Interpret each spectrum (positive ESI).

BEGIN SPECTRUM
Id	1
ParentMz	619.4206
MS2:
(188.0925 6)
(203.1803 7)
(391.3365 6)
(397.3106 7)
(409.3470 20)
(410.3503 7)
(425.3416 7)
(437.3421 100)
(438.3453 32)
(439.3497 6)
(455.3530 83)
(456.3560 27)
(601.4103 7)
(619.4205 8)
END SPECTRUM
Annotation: C36H59O8+; most likely C36H58O8 as [M+H]+. No structure assigned.
Chance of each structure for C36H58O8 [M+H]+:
  CC1OC(OC2CCC3(C)C(CCC4(C)C3CC=C3C5CC(C)(C)CCC5(C(=O)O)CCC34C)C2(C)CO)C(O)C(O)C1O: 0.29
  CC1OC(OC(=O)C23CCC(C)(C)CC2C2=CCC4C5(C)CCC(O)C(C)(CO)C5CCC4(C)C2(C)CC3)C(O)C(O)C1O (in silico): 0.05
  none of these: 0.66
Peaks:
  m/z 203.1803 C15H23+
  m/z 391.3365 C29H43+
  m/z 397.3106 C27H41O2+
  m/z 409.3470 C29H45O+
  m/z 425.3416 C29H45O2+
  m/z 437.3421 C30H45O2+
  m/z 455.3530 C30H47O3+
  m/z 601.4103 C36H57O7+ (H2O lost)
  m/z 619.4205 C36H59O8+ (precursor)

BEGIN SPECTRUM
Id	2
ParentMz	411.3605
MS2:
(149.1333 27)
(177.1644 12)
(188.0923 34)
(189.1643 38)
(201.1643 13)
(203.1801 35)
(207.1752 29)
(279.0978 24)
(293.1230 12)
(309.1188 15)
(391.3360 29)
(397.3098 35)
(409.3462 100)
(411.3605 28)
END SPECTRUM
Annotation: Tentative formulas, best first: C29H47O+ (49% of fragment height); C24H47N2O3+ (57% of fragment height). Assuming C29H47O+: assigned ions: 207.1752 C14H23O+, 203.1801 C15H23+, 201.1643 C15H21+, 189.1643 C14H21+, 177.1644 C13H21+, 149.1333 C11H17+.

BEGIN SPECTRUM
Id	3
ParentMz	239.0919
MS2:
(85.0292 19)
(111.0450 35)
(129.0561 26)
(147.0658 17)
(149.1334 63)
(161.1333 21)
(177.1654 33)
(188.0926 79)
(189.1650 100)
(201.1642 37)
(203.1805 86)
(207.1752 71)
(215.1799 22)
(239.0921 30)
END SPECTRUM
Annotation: Best ion formula, uncertain: C12H15O5+. A better scan would help confirm this. Much of the strong signal is not assigned to this ion.

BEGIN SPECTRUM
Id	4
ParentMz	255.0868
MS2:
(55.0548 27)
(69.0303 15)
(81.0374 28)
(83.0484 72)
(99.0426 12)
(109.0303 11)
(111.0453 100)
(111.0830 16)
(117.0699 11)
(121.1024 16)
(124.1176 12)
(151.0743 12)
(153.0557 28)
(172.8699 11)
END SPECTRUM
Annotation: Composition C12H15O6+; not identified further.

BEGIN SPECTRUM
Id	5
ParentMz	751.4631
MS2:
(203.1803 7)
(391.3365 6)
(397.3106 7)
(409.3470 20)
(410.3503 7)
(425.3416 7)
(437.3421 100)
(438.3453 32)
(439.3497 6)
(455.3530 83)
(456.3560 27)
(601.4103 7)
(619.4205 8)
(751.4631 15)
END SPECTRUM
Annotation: [M+H]+ of C41H66O12; probably alpha-Hederin, CC1OC(OC2C(OC3CCC4(C)C(CCC5(C)C4CC=C4C6CC(C)(C)CCC6(C(=O)O)CCC45C)C3(C)CO)OCC(O)C2O)C(O)C(O)C1O or a near isomer.
Peaks:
  m/z 203.1803 C15H23+
  m/z 391.3365 C29H43+
  m/z 397.3106 C27H41O2+
  m/z 409.3470 C29H45O+
  m/z 425.3416 C29H45O2+
  m/z 437.3421 C30H45O2+
  m/z 455.3530 C30H47O3+
  m/z 601.4103 C36H57O7+
  m/z 619.4205 C36H59O8+
  m/z 751.4631 C41H67O12+ (precursor)

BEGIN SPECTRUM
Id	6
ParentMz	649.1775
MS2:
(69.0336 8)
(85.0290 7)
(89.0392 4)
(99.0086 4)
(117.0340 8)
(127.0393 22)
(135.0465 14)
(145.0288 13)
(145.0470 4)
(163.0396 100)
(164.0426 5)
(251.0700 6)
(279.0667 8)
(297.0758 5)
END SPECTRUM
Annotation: Best ion formula, uncertain: C30H33O16+.
Peaks:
  m/z 69.0336 C4H5O+
  m/z 85.0290 C4H5O2+
  m/z 99.0086 C4H3O3+
  m/z 117.0340 C8H5O+
  m/z 127.0393 C6H7O3+
  m/z 145.0288 C9H5O2+
  m/z 163.0396 C9H7O3+
  m/z 251.0700 C16H11O3+
  m/z 279.0667 C17H11O4+
  m/z 297.0758 C17H13O5+

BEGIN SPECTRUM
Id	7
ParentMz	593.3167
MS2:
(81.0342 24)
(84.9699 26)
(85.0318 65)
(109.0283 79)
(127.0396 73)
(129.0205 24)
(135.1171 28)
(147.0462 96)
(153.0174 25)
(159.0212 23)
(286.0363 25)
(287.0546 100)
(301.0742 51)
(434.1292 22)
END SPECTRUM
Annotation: Best ion formula, uncertain: C28H49O13+.

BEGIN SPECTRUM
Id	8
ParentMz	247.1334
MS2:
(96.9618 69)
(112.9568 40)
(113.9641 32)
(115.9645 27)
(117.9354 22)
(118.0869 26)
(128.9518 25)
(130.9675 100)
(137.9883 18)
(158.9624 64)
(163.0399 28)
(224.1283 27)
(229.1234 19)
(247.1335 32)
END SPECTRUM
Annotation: Best ion formula, uncertain: C15H19O3+. Much of the strong signal is not assigned to this ion.

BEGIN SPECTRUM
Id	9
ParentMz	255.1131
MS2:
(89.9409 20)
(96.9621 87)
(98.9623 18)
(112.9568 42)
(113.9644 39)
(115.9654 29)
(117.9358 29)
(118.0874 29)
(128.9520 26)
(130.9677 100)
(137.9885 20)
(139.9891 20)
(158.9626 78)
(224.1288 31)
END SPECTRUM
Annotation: Reads as iron adduct ion (FeC6H23N4O3+).

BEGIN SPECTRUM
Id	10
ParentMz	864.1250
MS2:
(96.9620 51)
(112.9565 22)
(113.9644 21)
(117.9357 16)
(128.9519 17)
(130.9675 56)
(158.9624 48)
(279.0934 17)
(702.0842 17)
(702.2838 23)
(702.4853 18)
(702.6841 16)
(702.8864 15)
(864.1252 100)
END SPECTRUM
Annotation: Not annotated.

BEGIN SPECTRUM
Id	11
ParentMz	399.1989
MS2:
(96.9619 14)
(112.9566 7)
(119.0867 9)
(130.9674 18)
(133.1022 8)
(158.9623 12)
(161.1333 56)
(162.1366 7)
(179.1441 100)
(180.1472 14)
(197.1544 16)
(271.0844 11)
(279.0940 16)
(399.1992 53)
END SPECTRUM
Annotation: Best ion formula, uncertain: C18H32NaO8+.
Peaks:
  m/z 119.0867 C9H11+
  m/z 133.1022 C10H13+
  m/z 161.1333 C12H17+
  m/z 179.1441 C12H19O+
  m/z 197.1544 C12H21O2+
  m/z 399.1992 C18H32NaO8+ (precursor)

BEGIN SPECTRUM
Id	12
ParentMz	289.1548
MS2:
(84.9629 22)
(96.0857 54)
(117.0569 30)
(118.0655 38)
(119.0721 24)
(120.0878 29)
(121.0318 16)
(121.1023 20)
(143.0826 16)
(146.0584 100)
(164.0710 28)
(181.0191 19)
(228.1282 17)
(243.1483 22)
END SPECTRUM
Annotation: C16H21N2O3+; most likely C16H20N2O3 as [M+H]+. No structure assigned. Much of the strong signal is not assigned to this ion.

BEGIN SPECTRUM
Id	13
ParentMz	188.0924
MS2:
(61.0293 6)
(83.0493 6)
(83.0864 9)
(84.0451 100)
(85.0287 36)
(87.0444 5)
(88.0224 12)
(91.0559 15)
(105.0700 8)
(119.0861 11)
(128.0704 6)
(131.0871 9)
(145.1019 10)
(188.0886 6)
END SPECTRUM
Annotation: Best ion formula, uncertain: C8H14NO4+.
Chance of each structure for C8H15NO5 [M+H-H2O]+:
  2-(Acetylamino)-2,6-Dideoxy-Alpha-Galactopyranose, CC(=O)NC1C(O)OC(C)C(O)C1O: 0.14
  none of these: 0.86
Peaks:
  m/z 61.0293 C2H5O2+
  m/z 83.0493 C5H7O+
  m/z 83.0864 C6H11+
  m/z 84.0451 C4H6NO+
  m/z 85.0287 C4H5O2+
  m/z 87.0444 C4H7O2+
  m/z 91.0559 C7H7+ (CH7NO4 lost)
  m/z 128.0704 C6H10NO2+ (C2H4O2 lost)

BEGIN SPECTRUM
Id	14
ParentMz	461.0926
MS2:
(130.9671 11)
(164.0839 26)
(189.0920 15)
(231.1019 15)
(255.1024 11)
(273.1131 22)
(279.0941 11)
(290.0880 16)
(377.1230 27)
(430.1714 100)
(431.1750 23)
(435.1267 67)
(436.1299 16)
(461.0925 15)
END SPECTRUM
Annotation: Best ion formula, uncertain: C18H21O14+. A better scan would help confirm this. Much of the strong signal is not assigned to this ion.

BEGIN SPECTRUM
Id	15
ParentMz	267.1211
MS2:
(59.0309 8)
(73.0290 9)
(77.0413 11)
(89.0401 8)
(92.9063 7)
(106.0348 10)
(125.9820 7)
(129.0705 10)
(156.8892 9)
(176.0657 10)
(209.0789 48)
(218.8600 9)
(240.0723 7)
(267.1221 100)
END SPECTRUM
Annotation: Fragments with one fitting formula: 129.0705 C10H9+, 89.0401 C7H5+, 73.0290 C3H5O2+.

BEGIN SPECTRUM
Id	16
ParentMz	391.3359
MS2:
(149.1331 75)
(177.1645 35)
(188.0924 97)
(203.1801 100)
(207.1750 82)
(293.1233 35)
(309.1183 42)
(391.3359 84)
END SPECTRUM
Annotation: Composition C29H43+; not identified further. This ion alone may not settle the call.

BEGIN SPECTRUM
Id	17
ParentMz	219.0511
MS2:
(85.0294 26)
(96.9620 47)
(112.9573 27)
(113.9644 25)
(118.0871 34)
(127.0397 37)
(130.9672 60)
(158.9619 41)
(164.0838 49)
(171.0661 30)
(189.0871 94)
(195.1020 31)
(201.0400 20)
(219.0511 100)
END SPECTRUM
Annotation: Fragments with one fitting formula: 85.0294 C4H5O2+.

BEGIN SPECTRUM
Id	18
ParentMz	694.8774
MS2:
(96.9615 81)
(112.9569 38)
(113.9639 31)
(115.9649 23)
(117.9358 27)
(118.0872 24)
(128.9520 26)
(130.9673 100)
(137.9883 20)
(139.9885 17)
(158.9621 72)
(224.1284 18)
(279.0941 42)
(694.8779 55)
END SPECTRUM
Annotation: Fragments with one fitting formula: 118.0872 C5H12NO2+.

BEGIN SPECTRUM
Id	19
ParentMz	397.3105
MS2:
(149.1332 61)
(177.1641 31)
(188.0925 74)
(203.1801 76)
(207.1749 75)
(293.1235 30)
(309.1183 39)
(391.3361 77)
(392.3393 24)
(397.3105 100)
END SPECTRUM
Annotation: Best ion formula, uncertain: C27H41O2+.

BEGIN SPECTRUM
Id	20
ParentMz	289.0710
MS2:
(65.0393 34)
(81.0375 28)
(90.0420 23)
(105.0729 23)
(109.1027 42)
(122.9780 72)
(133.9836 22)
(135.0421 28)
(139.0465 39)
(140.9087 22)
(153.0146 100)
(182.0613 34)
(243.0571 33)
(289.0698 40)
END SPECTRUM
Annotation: Best ion formula, uncertain: C15H13O6+. This spectrum alone may not be enough to confirm it. Much of the strong signal is not assigned to this ion.

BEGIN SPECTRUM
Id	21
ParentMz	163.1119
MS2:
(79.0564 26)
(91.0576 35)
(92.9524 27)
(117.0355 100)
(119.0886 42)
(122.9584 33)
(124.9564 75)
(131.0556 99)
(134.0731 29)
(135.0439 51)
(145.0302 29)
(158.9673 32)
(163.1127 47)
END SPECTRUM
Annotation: Best ion formula, uncertain: C11H15O+. Much of the strong signal is not assigned to this ion.

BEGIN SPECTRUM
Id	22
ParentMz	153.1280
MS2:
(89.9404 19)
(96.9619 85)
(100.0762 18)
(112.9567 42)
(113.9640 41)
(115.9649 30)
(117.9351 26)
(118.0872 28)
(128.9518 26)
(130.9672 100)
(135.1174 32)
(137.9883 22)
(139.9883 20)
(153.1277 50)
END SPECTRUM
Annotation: Best ion formula, uncertain: C10H17O+. Much of the strong signal is not assigned to this ion.

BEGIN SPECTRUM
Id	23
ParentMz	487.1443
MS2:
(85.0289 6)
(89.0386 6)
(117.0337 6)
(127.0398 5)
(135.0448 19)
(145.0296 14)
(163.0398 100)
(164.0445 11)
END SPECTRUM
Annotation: [M+H-H2O]+ of C21H28O14; a weak lead is 6-Caffeoylsucrose, O=C(C=Cc1ccc(O)c(O)c1)OCC1OC(OC2(CO)OC(CO)C(O)C2O)C(O)C(O)C1O or something close to it. Class: Cinnamic acids and derivatives.
Peaks:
  m/z 85.0289 C4H5O2+
  m/z 89.0386 C7H5+
  m/z 117.0337 C8H5O+
  m/z 127.0398 C6H7O3+
  m/z 135.0448 C8H7O2+
  m/z 145.0296 C9H5O2+
  m/z 163.0398 C9H7O3+

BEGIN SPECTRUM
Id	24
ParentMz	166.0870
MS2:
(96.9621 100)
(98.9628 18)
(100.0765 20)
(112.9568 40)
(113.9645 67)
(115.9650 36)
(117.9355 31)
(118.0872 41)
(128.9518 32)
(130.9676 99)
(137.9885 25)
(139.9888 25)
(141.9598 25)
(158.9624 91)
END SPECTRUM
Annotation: Best ion formula, uncertain: C9H12NO2+. A better scan would help confirm this. Much of the strong signal is not assigned to this ion.

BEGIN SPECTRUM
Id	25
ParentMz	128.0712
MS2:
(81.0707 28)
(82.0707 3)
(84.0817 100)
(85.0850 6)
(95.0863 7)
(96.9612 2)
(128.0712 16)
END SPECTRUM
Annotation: C6H10NO2+; most likely C6H9NO2 as [M+H]+. No structure assigned.
Chance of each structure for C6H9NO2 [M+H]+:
  O=C(O)C1=NCCCC1: 0.10
  none of these: 0.90
Peaks:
  m/z 84.0817 C5H10N+ (CO2 lost)
  m/z 128.0712 C6H10NO2+ (precursor)

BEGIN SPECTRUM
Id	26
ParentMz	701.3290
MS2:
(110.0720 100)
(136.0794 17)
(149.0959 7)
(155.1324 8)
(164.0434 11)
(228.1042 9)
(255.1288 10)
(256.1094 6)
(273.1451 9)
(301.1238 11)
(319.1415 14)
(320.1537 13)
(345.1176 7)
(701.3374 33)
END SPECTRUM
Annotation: No confident match or formula.

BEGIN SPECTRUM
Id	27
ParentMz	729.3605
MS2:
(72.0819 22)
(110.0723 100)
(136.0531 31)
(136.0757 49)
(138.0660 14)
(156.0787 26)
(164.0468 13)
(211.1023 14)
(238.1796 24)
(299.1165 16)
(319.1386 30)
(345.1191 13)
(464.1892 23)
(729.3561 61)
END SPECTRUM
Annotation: Fragments with one fitting formula: 72.0819 C4H10N+.

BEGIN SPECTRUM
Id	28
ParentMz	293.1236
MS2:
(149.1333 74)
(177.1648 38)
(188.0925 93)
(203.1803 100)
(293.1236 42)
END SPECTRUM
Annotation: Composition C12H21O8+; not identified further. A better scan would help confirm this. Much of the strong signal is not assigned to this ion.

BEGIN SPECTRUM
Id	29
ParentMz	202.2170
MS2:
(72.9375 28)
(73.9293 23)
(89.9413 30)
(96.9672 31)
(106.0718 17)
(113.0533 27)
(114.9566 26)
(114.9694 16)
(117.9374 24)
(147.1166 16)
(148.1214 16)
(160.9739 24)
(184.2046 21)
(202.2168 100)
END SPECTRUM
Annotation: Best ion formula, uncertain: C12H28NO+. Much of the strong signal is not assigned to this ion.
